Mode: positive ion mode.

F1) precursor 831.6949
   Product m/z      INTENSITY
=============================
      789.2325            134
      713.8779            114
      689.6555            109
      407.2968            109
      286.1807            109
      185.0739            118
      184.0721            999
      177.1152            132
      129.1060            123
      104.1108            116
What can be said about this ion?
Ion formula probably C47H96N2O7P+. It comes off at 7.5 min.
Peak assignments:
- m/z 184.0721 C5H15NO4P+
- m/z 286.1807 C18H24NO2+
- m/z 407.2968 C28H39O2+

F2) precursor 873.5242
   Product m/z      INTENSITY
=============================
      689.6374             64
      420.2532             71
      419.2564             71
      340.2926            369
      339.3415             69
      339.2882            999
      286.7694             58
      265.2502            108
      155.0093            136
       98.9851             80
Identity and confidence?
Ion formula probably C42H83O14P2+. This ion alone may not settle the call. It comes off at 7.2 min.
Peak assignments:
- m/z 98.9851 H4O4P+
- m/z 155.0093 C3H8O5P+
- m/z 339.2882 C21H39O3+

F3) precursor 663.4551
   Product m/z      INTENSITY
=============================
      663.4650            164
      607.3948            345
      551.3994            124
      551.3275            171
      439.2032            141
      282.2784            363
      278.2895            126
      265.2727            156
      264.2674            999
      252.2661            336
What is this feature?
The ion is C42H64O4P+. This scan alone may not settle the call. Some main peaks are unassigned, so the spectrum may be mixed. It comes off at 9.7 min.

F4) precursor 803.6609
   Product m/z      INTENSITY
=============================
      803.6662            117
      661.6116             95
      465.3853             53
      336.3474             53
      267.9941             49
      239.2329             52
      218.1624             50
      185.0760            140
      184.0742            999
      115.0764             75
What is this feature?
Ion formula probably C45H92N2O7P+. It comes off at 9.2 min.
Peak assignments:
- m/z 115.0764 C6H11O2+
- m/z 465.3853 C24H54N2O4P+
- m/z 803.6662 precursor

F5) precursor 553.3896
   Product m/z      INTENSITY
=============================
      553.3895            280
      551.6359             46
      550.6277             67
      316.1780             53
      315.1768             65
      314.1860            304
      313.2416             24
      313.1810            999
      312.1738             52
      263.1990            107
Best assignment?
Ion formula probably C30H58NaO5S+. It comes off at 10.9 min.
Chance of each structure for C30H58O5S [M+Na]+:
- Didodecyl 3,3'-sulphinylbispropionate, CCCCCCCCCCCCOC(=O)CC[S+]([O-])CCC(=O)OCCCCCCCCCCCC: 37%
- none of these: 63%

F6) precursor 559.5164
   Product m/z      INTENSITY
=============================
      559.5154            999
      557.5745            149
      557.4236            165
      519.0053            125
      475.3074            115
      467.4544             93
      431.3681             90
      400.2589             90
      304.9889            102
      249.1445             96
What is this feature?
The ion is C34H68N2NaO2+. This ion alone may not settle the call. It comes off at 10.4 min.

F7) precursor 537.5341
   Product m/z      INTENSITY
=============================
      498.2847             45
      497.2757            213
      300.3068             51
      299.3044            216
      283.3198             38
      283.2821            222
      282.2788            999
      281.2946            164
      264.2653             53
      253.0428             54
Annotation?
Ion C34H69N2O2+, likely [M+H]+ of C34H68N2O2; structure open. This scan alone may not settle the call. It comes off at 10.4 min.
Chance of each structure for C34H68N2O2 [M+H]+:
- N-[2-(hexadecanoylamino)ethyl]hexadecanamide, CCCCCCCCCCCCCCCC(=O)NCCNC(=O)CCCCCCCCCCCCCCC: 24%
- none of these: 76%
Peak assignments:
- m/z 281.2946 C18H37N2+
- m/z 282.2788 C18H36NO+
- m/z 299.3044 C18H39N2O+

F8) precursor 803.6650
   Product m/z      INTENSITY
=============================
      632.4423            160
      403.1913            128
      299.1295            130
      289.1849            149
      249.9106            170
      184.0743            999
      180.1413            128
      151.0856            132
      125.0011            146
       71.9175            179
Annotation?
Ion formula probably C45H92N2O7P+. It comes off at 7.6 min.
Peak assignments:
- m/z 125.0011 C2H6O4P+
- m/z 151.0856 C8H11N2O+

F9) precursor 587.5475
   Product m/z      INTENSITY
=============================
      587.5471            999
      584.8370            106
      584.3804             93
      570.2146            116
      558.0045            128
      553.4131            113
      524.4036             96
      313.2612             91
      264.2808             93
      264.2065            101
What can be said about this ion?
Ion formula probably C36H72N2NaO2+. This ion alone may not settle the call. It comes off at 10.3 min.

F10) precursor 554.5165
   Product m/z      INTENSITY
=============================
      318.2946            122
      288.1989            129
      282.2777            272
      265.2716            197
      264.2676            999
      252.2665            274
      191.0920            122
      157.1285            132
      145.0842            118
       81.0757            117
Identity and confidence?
Likely the lipid Cer 34:1;O3 (C34H67NO4, [M+H]+). It comes off at 11.8 min.
Peak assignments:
- m/z 252.2665 C17H34N+
- m/z 264.2676 C18H34N+
- m/z 282.2777 C18H36NO+

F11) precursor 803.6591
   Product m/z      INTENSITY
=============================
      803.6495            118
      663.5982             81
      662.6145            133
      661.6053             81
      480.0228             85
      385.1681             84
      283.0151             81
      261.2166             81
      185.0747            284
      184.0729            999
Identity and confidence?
Ion formula probably C45H92N2O7P+. This scan alone may not settle the call. It comes off at 7.9 min.
Peak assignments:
- m/z 184.0729 C5H15NO4P+
- m/z 261.2166 C13H29N2O3+
- m/z 663.5982 C41H79N2O4+

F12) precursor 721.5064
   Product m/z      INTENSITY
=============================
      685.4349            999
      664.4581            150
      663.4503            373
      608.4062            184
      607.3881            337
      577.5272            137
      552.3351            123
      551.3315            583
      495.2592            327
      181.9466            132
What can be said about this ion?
Ion formula probably C44H70N2O4P+. This ion alone may not settle the call. It comes off at 12.8 min.

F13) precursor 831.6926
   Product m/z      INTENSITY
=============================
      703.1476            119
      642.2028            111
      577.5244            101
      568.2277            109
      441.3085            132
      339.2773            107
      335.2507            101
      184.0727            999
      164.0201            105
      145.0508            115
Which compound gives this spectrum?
A weak lead: SM 42:0;O4, C47H97N2O8P, [M+H-H2O]+. It comes off at 7.2 min.
Peak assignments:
- m/z 145.0508 C6H9O4+
- m/z 184.0727 C5H15NO4P+

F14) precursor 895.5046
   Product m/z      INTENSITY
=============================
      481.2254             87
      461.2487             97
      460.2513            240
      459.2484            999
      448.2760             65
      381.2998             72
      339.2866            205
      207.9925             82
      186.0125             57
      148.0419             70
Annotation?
Ion formula probably C42H82NaO14P2+. This ion alone may not settle the call. It comes off at 7.3 min.

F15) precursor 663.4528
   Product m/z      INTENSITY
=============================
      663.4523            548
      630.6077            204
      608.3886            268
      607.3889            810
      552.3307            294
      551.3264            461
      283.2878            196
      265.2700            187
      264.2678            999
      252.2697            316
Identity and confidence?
The ion is C42H64O4P+. This scan alone may not settle the call. Some main peaks are unassigned, so the spectrum may be mixed. It comes off at 9.8 min.

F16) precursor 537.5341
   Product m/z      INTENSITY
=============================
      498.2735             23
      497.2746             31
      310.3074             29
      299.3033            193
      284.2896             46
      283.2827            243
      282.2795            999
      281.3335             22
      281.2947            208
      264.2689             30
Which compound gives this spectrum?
Tentatively N-[2-(hexadecanoylamino)ethyl]hexadecanamide, CCCCCCCCCCCCCCCC(=O)NCCNC(=O)CCCCCCCCCCCCCCC or a related isomer (C34H68N2O2, [M+H]+). It comes off at 10.4 min.
Chance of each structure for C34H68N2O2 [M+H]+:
- N-[2-(hexadecanoylamino)ethyl]hexadecanamide, CCCCCCCCCCCCCCCC(=O)NCCNC(=O)CCCCCCCCCCCCCCC: 65%
- none of these: 35%
Peak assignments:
- m/z 281.2947 C18H37N2+
- m/z 282.2795 C18H36NO+
- m/z 299.3033 C18H39N2O+

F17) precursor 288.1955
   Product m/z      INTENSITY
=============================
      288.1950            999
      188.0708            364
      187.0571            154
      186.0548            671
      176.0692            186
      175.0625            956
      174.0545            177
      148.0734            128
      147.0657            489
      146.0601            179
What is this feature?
The ion is C18H26NO2+. This scan alone may not settle the call. It comes off at 10.0 min.
Peak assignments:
- m/z 146.0601 C9H8NO+
- m/z 174.0545 C10H8NO2+
- m/z 176.0692 C10H10NO2+
- m/z 188.0708 C11H10NO2+
- m/z 288.1950 precursor

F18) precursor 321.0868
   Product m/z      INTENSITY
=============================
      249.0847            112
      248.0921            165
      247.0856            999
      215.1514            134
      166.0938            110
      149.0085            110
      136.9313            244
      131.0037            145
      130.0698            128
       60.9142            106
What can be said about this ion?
Ion C18H13N2O4+, likely [M+H]+ of C18H12N2O4; structure open. It comes off at 5.0 min.

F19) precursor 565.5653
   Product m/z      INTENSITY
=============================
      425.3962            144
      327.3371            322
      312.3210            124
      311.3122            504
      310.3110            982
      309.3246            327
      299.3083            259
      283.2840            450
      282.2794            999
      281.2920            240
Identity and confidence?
Tentatively N-[2-(hexadecanoylamino)ethyl]octadecanamide, CCCCCCCCCCCCCCCCCC(=O)NCCNC(=O)CCCCCCCCCCCCCCC or a related isomer (C36H72N2O2, [M+H]+). It comes off at 10.1 min.
Chance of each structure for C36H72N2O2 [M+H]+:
- N-[2-(hexadecanoylamino)ethyl]octadecanamide, CCCCCCCCCCCCCCCCCC(=O)NCCNC(=O)CCCCCCCCCCCCCCC: 39%
- none of these: 61%
Peak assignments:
- m/z 282.2794 C18H36NO+
- m/z 299.3083 C18H39N2O+
- m/z 309.3246 C20H41N2+
- m/z 310.3110 C20H40NO+
- m/z 327.3371 C20H43N2O+

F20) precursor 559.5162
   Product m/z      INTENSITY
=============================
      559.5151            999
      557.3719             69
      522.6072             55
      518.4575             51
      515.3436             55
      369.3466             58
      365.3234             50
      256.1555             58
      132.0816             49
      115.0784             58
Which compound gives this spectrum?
The ion is C34H68N2NaO2+. This ion alone may not settle the call. It comes off at 10.6 min.

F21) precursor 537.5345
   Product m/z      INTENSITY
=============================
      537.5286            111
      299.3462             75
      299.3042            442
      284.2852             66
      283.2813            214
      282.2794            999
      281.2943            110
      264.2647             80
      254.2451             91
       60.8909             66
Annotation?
Ion formula probably C34H69N2O2+. It comes off at 11.0 min.
Chance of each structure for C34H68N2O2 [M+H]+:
- N-[2-(hexadecanoylamino)ethyl]hexadecanamide, CCCCCCCCCCCCCCCC(=O)NCCNC(=O)CCCCCCCCCCCCCCC: 20%
- 2-hexyl-N-[2-(2-hexyldecanoylamino)ethyl]decanamide, CCCCCCCCC(CCCCCC)C(=O)NCCNC(=O)C(CCCCCC)CCCCCCCC: 3%
- none of these: 77%
Peak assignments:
- m/z 281.2943 C18H37N2+
- m/z 282.2794 C18H36NO+
- m/z 299.3042 C18H39N2O+

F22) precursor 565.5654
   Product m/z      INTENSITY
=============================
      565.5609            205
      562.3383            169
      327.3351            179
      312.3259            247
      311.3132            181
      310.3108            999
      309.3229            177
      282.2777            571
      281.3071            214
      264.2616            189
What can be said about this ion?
Ion formula probably C36H73N2O2+. This scan alone may not settle the call. It comes off at 10.0 min.

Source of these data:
Study organism: Homo sapiens
MS platform: maXis
Preparation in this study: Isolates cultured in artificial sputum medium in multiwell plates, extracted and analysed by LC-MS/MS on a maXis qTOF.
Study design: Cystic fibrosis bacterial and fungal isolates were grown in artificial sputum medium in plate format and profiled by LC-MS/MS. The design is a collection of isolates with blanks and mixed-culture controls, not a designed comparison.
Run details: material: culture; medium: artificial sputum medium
Project: CF Strains ASM Media
